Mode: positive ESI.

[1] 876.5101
85.065 50 C5H9O+
121.065 42 C8H9O+
133.101 42
139.075 48 C8H11O2+
145.101 39
149.096 68 C10H13O+
161.096 54 C11H13O+
177.091 69 C11H13O2+
195.101 100 C11H15O3+
213.112 86
Tentatively CC1=CC(C)CC2(C)CCC(O2)C23CCC(C)(CC(O2)C2OC(C)(CC2=O)C2OC4(CCCC(O4)C(C)C(=O)OC4CC(C5(O)OCCC(C)C5O)OC4C=C1)CCC2O)O3 or a related isomer (C47H70O14, [M+NH4]+). Estimated probability 0.51. tR 10.2 min.

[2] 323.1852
95.086 10 C7H11+
105.070 10 C8H9+
109.101 11 C8H13+
119.086 12 C9H11+
121.102 10 C9H13+
207.101 14
263.164 85 C16H23O3+
270.089 17
285.112 56
291.159 100 C17H23O4+
C18H27O5+; most likely C18H26O5 as [M+H]+. No structure assigned. A better scan would help confirm this. Estimated probability 0.85. tR 10.1 min.

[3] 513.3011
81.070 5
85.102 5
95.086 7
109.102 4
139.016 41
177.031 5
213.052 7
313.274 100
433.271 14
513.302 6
Ranked ion formulas (unconfirmed): C29H46NaO4S+ (95% of fragment height). Fragments with one fitting formula: 95.086 C7H11+. tR 10.2 min.

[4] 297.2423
81.070 23 C6H9+
95.086 41 C7H11+
107.086 25 C8H11+
109.102 86 C8H13+
121.101 25 C9H13+
123.117 28 C9H15+
137.096 42 C9H13O+
149.133 38 C11H17+
233.226 20 C17H29+
279.232 100
Composition C18H33O3+; not identified further. Estimated probability 1.00. tR 10.2 min.

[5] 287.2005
85.065 86 C5H9O+
165.091 32 C10H13O2+
169.101 24 C13H13+
175.016 100
209.133 36 C16H17+
211.148 23 C16H19+
227.143 13 C16H19O+
251.180 36 C19H23+
269.190 29 C19H25O+
287.200 29 C19H27O2+ precursor
Composition C19H27O2+; not identified further. Estimated probability 0.99. tR 10.2 min.

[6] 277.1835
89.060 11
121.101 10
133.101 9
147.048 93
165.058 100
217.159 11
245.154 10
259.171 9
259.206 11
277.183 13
Ranked ion formulas (unconfirmed): C14H29O3S+ (67% of fragment height). The first would be C14H28O3S as [M+H]+. Under C14H29O3S+: fragment formulas: 165.058 C6H13O3S+, 147.048 C6H11O2S+, 121.101 C9H13+. tR 10.1 min.

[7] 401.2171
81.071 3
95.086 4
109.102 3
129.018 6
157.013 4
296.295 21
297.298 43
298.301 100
Ion formula probably C20H33O8+. A better scan would help confirm this. Much of the strong signal is not assigned to this ion. tR 10.2 min.

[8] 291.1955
89.060 36
95.086 31 C7H11+
107.086 28 C8H11+
109.102 29 C8H13+
121.102 28 C9H13+
151.076 49 C9H11O2+
156.138 36
235.097 78
273.185 54 C18H25O2+
291.195 100 C18H27O3+ precursor
C18H27O3+; most likely C18H26O3 as [M+H]+. No structure assigned. Estimated probability 0.71. tR 10.2 min.

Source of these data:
Source given for the study: environmental samples
Mass spectrometer: Q Exactive
Preparation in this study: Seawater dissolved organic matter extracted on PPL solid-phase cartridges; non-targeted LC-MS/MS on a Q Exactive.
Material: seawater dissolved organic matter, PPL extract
Extract: PPL solid-phase extraction
Setting: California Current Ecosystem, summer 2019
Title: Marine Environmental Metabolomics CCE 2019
